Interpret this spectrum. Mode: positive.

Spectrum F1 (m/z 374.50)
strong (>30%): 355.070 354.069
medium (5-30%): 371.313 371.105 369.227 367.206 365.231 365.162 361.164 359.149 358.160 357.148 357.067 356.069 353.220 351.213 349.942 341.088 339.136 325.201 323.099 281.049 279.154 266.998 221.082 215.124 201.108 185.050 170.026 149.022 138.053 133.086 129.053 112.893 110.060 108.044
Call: Likely siloxane background ion. This scan alone may not settle the call. It comes off at 10.6 min.

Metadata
Sample origin: Homo sapiens
Instrument: TripleTOF 5600+
Run details: clinical group: NASH without carcinoma; method: SWATH positive mode; material: serum
Dataset: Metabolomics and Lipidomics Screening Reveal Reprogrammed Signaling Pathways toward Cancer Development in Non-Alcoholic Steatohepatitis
Tags: NASH, HCC, Cancer, Metabolomics
